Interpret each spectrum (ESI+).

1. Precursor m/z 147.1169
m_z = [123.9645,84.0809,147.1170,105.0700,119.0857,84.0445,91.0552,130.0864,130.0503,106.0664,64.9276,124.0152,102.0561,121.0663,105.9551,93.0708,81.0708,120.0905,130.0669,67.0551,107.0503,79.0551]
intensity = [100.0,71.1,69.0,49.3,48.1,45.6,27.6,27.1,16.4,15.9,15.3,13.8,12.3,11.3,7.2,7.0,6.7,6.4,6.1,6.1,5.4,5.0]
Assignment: Mass differences fit C2H4 to 119.0857, C3H6 to 105.0700, C4H8 to 91.0552. By mass alone: 119.0857 C9H11+, 105.0700 C8H9+, 93.0708 C7H9+, 91.0552 C7H7+, 81.0708 C6H9+, 67.0551 C5H7+. Commonly read as 91.0552 (benzyl or tropylium), though other structures fit. Observed at 3.6 min.

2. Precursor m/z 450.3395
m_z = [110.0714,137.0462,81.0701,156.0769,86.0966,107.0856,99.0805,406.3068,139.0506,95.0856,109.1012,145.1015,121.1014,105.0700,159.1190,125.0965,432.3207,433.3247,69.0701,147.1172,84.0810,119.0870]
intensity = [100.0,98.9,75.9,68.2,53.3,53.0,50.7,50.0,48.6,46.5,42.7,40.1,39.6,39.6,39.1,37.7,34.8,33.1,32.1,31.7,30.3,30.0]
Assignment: By mass alone: 147.1172 C11H15+, 145.1015 C11H13+, 109.1012 C8H13+, 107.0856 C8H11+, 105.0700 C8H9+, 95.0856 C7H11+, 86.0966 C5H12N+, 84.0810 C5H10N+, 81.0701 C6H9+, 69.0701 C5H9+. Commonly read as 86.0966 (leucine or isoleucine immonium), 84.0810 (lysine or pipecolate immonium), though other structures fit. Observed at 3.7 min.

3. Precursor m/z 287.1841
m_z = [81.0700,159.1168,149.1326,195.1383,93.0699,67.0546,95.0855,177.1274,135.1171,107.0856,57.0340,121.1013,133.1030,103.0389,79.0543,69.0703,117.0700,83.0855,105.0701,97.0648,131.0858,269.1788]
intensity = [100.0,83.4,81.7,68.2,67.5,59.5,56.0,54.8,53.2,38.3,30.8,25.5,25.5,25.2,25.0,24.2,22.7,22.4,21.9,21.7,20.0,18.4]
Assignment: By mass alone: 159.1168 C12H15+, 149.1326 C11H17+, 135.1171 C10H15+, 131.0858 C10H11+, 117.0700 C9H9+, 107.0856 C8H11+, 105.0701 C8H9+, 103.0389 C4H7O3+, 95.0855 C7H11+, 93.0699 C7H9+, 83.0855 C6H11+, 81.0700 C6H9+, 79.0543 C6H7+, 69.0703 C5H9+, 67.0546 C5H7+, 57.0340 C3H5O+. Observed at 3.8 min.

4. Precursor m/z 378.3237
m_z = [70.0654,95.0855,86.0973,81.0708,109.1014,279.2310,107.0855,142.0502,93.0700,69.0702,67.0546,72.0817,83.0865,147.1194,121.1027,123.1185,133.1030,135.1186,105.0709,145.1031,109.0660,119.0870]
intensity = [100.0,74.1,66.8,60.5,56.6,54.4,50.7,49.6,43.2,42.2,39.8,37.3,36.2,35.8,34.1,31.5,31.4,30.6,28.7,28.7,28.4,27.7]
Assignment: Best ion formula, uncertain: C20H44NO5+. This scan alone may not settle the call. Observed at 3.8 min.
Annotated peaks: 279.2310 C18H31O2+ loss of C2H13NO3; 119.0870 C9H11+; 109.1014 C8H13+; 109.0660 C7H9O+; 107.0855 C8H11+; 105.0709 C8H9+; 95.0855 C7H11+; 93.0700 C7H9+; 83.0865 C6H11+; 81.0708 C6H9+; 69.0702 C5H9+; 67.0546 C5H7+

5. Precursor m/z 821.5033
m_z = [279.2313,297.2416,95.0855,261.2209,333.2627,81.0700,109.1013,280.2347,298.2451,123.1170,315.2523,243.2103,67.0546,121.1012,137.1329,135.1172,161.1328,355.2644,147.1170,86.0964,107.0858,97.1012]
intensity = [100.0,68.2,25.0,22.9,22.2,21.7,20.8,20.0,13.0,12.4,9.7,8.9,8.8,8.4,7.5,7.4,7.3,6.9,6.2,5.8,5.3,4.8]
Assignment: By mass alone: 161.1328 C12H17+, 147.1170 C11H15+, 137.1329 C10H17+, 135.1172 C10H15+, 123.1170 C9H15+, 109.1013 C8H13+, 107.0858 C8H11+, 95.0855 C7H11+, 86.0964 C5H12N+, 81.0700 C6H9+, 67.0546 C5H7+. Observed at 3.8 min.

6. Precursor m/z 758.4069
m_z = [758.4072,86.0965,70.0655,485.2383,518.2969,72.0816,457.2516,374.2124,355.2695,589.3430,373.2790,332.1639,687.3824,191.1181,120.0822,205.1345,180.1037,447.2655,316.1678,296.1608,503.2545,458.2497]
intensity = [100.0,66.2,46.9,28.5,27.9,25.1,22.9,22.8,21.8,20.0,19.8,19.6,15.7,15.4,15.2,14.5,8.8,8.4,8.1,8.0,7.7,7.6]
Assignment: By mass alone: 86.0965 C5H12N+, 72.0816 C4H10N+, 70.0655 C4H8N+. Commonly read as 86.0965 (leucine or isoleucine immonium), 70.0655 (proline immonium), though other structures fit. Observed at 3.9 min.

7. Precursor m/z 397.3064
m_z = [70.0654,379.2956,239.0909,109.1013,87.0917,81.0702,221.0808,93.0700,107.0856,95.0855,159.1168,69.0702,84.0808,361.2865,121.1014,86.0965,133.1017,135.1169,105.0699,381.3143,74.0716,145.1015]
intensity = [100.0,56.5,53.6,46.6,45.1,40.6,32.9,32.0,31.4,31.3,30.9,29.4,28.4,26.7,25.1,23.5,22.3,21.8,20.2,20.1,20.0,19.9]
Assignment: Best ion formula, uncertain: C22H41N2O4+. Observed at 4.1 min.
Annotated peaks: 379.2956 C22H39N2O3+ loss of H2O; 361.2865 C22H37N2O2+ loss of 2 H2O; 159.1168 C12H15+; 145.1015 C11H13+; 135.1169 C10H15+; 133.1017 C10H13+; 109.1013 C8H13+; 107.0856 C8H11+; 105.0699 C8H9+; 95.0855 C7H11+; 93.0700 C7H9+; 87.0917 C4H11N2+; 86.0965 C5H12N+; 84.0808 C5H10N+; 81.0702 C6H9+; 70.0654 C4H8N+; 69.0702 C5H9+

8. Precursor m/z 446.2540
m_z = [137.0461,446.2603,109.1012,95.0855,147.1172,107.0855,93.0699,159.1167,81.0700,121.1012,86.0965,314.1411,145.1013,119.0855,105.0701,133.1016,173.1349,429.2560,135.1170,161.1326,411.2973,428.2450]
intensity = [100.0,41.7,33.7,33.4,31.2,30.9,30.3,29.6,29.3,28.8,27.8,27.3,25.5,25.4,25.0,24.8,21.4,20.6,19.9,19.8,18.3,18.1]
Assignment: Mass differences fit H2O to 428.2450. Formula candidates: C25H36NO6+ 0.77; C22H40NO6S+ 0.10. If right, neutral C25H35NO6, [M+H]+. If C25H36NO6+: peaks explained: 428.2450 C25H34NO5+, 314.1411 C18H20NO4+, 161.1326 C12H17+, 159.1167 C12H15+, 147.1172 C11H15+, 145.1013 C11H13+, 135.1170 C10H15+, 133.1016 C10H13+, 119.0855 C9H11+, 109.1012 C8H13+, 107.0855 C8H11+, 105.0701 C8H9+, 95.0855 C7H11+, 93.0699 C7H9+, 86.0965 C5H12N+, 81.0700 C6H9+. Observed at 4.2 min.

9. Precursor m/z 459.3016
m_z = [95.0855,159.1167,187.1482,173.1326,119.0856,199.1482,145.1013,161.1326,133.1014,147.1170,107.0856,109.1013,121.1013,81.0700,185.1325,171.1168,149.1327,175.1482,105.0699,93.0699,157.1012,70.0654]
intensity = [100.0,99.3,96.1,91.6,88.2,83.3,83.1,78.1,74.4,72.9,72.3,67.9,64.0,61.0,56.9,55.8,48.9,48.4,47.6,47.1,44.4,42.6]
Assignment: By mass alone: 173.1326 C13H17+, 161.1326 C12H17+, 159.1167 C12H15+, 157.1012 C12H13+, 149.1327 C11H17+, 147.1170 C11H15+, 145.1013 C11H13+, 133.1014 C10H13+, 119.0856 C9H11+, 109.1013 C8H13+, 107.0856 C8H11+, 105.0699 C8H9+, 95.0855 C7H11+, 93.0699 C7H9+, 81.0700 C6H9+, 70.0654 C4H8N+. Commonly read as 70.0654 (proline immonium), though other structures fit. Observed at 4.2 min.

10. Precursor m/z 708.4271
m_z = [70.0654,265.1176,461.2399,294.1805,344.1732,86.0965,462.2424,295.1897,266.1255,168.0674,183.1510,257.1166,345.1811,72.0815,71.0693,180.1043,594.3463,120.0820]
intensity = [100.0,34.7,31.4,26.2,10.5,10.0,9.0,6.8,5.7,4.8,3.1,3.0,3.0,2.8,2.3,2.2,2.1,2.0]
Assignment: By mass alone: 86.0965 C5H12N+, 70.0654 C4H8N+. Commonly read as 70.0654 (proline immonium), though other structures fit. Observed at 4.3 min.

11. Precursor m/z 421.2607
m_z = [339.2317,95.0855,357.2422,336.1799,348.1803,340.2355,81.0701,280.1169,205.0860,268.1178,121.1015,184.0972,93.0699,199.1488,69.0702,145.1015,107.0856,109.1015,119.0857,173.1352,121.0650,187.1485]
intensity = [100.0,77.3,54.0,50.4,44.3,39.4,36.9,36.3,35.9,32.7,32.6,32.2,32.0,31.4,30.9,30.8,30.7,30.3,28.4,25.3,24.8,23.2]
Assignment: The ion is C24H37O6+. Likely class: Steroids and steroid derivatives. This scan alone may not settle the call. Observed at 4.5 min.
Annotated peaks: 357.2422 C23H33O3+ loss of CH2O2 + H2O; 339.2317 C23H31O2+ loss of CH6O4; 205.0860 C12H13O3+; 199.1488 C15H19+; 187.1485 C14H19+; 145.1015 C11H13+; 121.0650 C8H9O+; 119.0857 C9H11+; 109.1015 C8H13+; 107.0856 C8H11+; 95.0855 C7H11+; 93.0699 C7H9+; 81.0701 C6H9+; 69.0702 C5H9+

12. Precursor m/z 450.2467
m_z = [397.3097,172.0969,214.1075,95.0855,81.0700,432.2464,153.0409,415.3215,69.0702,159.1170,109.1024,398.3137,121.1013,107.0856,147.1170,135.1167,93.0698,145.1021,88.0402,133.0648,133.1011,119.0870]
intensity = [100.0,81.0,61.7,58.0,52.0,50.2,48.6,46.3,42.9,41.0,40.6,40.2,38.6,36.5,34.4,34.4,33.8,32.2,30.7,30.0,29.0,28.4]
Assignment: By mass alone: 159.1170 C12H15+, 147.1170 C11H15+, 145.1021 C11H13+, 135.1167 C10H15+, 133.1011 C10H13+, 109.1024 C8H13+, 107.0856 C8H11+, 95.0855 C7H11+, 93.0698 C7H9+, 88.0402 C3H6NO2+, 81.0700 C6H9+, 69.0702 C5H9+. Observed at 4.6 min.

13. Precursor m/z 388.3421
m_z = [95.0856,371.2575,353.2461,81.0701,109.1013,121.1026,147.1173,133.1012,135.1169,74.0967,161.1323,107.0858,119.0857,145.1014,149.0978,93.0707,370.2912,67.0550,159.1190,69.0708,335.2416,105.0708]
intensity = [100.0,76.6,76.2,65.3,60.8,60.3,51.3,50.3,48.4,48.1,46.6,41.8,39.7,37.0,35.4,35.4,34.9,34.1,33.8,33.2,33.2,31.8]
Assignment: By mass alone: 147.1173 C11H15+, 145.1014 C11H13+, 135.1169 C10H15+, 133.1012 C10H13+, 119.0857 C9H11+, 109.1013 C8H13+, 107.0858 C8H11+, 105.0708 C8H9+, 95.0856 C7H11+, 93.0707 C7H9+, 81.0701 C6H9+, 74.0967 C4H12N+, 69.0708 C5H9+, 67.0550 C5H7+. Observed at 4.7 min.

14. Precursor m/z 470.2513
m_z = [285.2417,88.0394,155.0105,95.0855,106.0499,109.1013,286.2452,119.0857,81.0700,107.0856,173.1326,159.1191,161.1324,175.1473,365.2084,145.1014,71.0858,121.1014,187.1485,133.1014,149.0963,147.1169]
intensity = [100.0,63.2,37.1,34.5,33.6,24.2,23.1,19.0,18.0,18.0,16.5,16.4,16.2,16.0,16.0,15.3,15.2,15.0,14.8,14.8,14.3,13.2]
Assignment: Likely the lipid LPS 14:0 (C20H40NO9P, [M+H]+). Observed at 4.9 min.
Annotated peaks: 365.2084 C17H34O6P+ loss of C3H7NO3; 285.2417 C17H33O3+ loss of C3H8NO6P; 187.1485 C14H19+; 175.1473 C13H19+; 173.1326 C13H17+; 161.1324 C12H17+; 155.0105 C3H8O5P+; 149.0963 C10H13O+; 147.1169 C11H15+; 145.1014 C11H13+; 133.1014 C10H13+; 119.0857 C9H11+; 109.1013 C8H13+; 107.0856 C8H11+; 106.0499 C3H8NO3+; 95.0855 C7H11+; 88.0394 C3H6NO2+; 81.0700 C6H9+; 71.0858 C5H11+

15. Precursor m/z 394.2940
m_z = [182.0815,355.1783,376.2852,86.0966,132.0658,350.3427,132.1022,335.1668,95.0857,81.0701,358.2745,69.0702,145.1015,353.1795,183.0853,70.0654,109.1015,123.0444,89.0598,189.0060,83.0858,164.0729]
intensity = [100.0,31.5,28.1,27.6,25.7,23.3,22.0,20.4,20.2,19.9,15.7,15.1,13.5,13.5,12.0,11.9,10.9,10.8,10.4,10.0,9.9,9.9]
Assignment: Best ion formula, uncertain: C23H40NO4+. Observed at 5.4 min.
Annotated peaks: 376.2852 C23H38NO3+ loss of H2O; 358.2745 C23H36NO2+ loss of 2 H2O; 182.0815 C9H12NO3+; 145.1015 C11H13+; 132.1022 C6H14NO2+; 132.0658 C5H10NO3+; 123.0444 C7H7O2+; 109.1015 C8H13+; 95.0857 C7H11+; 86.0966 C5H12N+; 83.0858 C6H11+; 81.0701 C6H9+; 70.0654 C4H8N+; 69.0702 C5H9+

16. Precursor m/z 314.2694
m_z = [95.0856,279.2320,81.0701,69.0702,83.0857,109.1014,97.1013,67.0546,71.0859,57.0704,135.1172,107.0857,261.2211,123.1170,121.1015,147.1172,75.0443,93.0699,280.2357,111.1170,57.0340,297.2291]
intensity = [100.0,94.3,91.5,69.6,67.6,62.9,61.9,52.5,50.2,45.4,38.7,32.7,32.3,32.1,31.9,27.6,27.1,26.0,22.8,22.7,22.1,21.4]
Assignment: A weak lead: FA 18:2;O, C18H32O3, [M+NH4]+. Observed at 5.4 min.
Annotated peaks: 279.2320 C18H31O2+ loss of H2O + NH3; 261.2211 C18H29O+ loss of 2 H2O + NH3; 147.1172 C11H15+ loss of C7H21NO3; 135.1172 C10H15+ loss of C8H21NO3; 123.1170 C9H15+ loss of C9H21NO3; 111.1170 C8H15+; 109.1014 C8H13+; 107.0857 C8H11+; 97.1013 C7H13+; 95.0856 C7H11+; 93.0699 C7H9+; 83.0857 C6H11+; 81.0701 C6H9+; 75.0443 C3H7O2+; 71.0859 C5H11+; 69.0702 C5H9+; 67.0546 C5H7+; 57.0704 C4H9+; 57.0340 C3H5O+

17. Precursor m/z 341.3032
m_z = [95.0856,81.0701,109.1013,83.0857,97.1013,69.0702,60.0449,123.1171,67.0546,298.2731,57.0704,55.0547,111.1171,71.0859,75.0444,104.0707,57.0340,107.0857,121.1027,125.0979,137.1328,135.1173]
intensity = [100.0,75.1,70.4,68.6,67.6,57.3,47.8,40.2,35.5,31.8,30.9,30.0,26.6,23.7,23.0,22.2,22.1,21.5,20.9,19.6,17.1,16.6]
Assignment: Best ion formula, uncertain: C21H41O3+. This ion alone may not settle the call. Observed at 5.5 min.
Annotated peaks: 137.1328 C10H17+; 135.1173 C10H15+; 123.1171 C9H15+; 111.1171 C8H15+; 109.1013 C8H13+; 107.0857 C8H11+; 97.1013 C7H13+; 95.0856 C7H11+; 83.0857 C6H11+; 81.0701 C6H9+; 75.0444 C3H7O2+; 71.0859 C5H11+; 69.0702 C5H9+; 67.0546 C5H7+; 57.0704 C4H9+; 57.0340 C3H5O+; 55.0547 C4H7+

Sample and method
Sample origin: Mus musculus
Instrument: Q-Exactive
Preparation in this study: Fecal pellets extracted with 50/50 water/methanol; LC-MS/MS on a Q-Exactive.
This injection: genotype: LDLR knockout; material: feces; treatment: room air control; medium: high-fat diet; latitude and longitude as deposited: 32.84 N, 117.26 W; time: collection 1; setting: On counter; dose: 8 weeks; extract: 50/50 water/methanol; cage: 4
Title: Mouse Fecal Metabolites
Keywords: Mouse, Fecal, Feces
MassIVE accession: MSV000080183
